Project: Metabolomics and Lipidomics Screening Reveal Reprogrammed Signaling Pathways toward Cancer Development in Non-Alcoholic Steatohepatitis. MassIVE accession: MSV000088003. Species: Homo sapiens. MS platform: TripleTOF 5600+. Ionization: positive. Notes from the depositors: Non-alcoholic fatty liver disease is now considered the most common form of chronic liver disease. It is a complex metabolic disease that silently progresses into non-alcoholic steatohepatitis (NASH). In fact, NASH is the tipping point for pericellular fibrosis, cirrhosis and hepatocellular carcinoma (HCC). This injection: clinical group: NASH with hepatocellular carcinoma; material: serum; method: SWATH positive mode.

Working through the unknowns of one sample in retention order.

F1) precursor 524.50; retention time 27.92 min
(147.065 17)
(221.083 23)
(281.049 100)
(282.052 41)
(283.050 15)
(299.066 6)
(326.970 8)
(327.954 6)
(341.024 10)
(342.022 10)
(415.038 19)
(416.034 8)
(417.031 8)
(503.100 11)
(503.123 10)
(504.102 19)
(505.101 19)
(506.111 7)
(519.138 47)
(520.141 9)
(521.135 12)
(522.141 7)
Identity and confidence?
Likely siloxane background ion. Estimated probability 0.95.

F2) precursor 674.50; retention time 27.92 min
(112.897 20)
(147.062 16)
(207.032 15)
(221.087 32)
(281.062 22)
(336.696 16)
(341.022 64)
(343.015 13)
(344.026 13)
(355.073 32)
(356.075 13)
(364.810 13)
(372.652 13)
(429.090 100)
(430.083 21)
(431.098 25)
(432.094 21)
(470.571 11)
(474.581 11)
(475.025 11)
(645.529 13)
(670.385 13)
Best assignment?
Likely siloxane background ion. This scan alone may not settle the call. Estimated probability 0.93.

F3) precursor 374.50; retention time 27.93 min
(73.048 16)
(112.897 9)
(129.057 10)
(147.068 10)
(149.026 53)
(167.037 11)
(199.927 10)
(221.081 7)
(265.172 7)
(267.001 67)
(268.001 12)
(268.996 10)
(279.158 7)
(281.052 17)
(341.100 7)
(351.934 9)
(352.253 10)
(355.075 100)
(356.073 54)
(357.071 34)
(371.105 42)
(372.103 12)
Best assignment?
Likely siloxane background ion. Estimated probability 0.95.

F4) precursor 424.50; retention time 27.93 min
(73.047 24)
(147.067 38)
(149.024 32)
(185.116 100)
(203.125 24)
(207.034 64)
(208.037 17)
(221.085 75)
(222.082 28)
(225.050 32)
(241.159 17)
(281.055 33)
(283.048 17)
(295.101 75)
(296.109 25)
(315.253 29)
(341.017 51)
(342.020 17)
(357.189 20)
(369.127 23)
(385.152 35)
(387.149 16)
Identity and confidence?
Likely siloxane background ion. This scan alone may not settle the call. Estimated probability 0.93.

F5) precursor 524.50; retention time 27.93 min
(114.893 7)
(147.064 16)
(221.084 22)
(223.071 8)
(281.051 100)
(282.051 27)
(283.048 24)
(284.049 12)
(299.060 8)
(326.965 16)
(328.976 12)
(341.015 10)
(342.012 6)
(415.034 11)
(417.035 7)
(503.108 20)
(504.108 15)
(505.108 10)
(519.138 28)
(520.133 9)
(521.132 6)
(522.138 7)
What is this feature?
Likely siloxane background ion. Estimated probability 0.95.

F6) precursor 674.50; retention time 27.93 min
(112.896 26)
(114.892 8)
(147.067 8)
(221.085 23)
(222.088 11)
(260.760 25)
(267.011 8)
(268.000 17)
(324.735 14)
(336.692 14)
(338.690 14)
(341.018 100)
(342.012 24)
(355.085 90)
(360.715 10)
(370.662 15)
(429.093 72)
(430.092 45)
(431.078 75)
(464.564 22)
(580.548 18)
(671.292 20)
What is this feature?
Likely siloxane background ion. This scan alone may not settle the call. Estimated probability 0.93.

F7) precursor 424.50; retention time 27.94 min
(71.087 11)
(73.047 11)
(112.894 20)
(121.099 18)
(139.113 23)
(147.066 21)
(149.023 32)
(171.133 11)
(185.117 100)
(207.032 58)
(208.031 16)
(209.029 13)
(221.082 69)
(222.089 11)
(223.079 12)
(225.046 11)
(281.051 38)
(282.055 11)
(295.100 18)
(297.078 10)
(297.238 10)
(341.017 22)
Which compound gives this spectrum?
Likely siloxane background ion. Estimated probability 0.95.

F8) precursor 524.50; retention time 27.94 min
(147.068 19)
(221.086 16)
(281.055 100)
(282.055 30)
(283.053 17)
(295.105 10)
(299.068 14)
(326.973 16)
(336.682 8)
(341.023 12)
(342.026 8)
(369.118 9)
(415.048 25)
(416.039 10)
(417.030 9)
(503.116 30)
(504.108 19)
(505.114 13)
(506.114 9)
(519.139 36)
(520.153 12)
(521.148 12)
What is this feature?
Likely siloxane background ion. This scan alone may not settle the call. Estimated probability 0.93.

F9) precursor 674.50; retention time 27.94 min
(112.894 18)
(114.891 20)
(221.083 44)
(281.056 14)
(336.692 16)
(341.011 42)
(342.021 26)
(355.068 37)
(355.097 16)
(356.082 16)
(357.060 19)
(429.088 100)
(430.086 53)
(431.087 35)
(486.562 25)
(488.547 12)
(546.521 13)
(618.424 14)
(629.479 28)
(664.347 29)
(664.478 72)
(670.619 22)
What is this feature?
Likely siloxane background ion. This scan alone may not settle the call. Estimated probability 0.93.

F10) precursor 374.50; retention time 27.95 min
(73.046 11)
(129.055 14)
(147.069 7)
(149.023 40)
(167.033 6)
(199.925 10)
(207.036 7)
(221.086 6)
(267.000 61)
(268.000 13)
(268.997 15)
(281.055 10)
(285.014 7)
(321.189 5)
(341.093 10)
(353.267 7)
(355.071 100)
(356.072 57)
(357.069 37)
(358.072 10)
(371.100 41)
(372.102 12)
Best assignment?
Likely siloxane background ion. Estimated probability 0.95.

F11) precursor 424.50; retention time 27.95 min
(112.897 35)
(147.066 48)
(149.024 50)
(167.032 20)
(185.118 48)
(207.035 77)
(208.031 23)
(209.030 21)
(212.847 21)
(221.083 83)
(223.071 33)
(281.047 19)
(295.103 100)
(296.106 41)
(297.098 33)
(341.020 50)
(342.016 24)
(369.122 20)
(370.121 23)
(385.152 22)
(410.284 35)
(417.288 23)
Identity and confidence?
Likely siloxane background ion. Estimated probability 0.95.

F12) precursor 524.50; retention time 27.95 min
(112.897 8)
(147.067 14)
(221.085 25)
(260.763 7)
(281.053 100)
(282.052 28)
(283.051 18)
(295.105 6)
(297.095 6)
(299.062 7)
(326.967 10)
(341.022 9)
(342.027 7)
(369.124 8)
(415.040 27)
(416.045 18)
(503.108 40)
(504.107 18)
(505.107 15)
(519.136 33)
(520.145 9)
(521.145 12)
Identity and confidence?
Likely siloxane background ion. Estimated probability 0.95.

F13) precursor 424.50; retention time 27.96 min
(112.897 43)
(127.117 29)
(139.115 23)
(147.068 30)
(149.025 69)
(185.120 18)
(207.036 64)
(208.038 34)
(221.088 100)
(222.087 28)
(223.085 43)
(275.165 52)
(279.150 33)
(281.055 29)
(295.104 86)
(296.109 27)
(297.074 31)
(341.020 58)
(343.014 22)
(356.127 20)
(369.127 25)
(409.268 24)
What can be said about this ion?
Likely siloxane background ion. This scan alone may not settle the call. Estimated probability 0.93.

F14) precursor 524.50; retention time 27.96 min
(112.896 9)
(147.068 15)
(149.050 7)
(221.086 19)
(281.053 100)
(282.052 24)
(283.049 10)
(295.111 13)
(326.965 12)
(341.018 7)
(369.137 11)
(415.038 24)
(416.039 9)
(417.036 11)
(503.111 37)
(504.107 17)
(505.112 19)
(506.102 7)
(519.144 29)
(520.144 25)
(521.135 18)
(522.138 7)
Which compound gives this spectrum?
Likely siloxane background ion. Estimated probability 0.95.

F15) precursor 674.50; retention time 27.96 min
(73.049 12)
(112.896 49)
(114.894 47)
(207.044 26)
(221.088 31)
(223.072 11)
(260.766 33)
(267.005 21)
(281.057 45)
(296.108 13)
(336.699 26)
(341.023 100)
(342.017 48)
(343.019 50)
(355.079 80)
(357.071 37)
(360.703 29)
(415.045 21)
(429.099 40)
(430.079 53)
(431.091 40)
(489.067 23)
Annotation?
Likely siloxane background ion. This scan alone may not settle the call. Estimated probability 0.93.
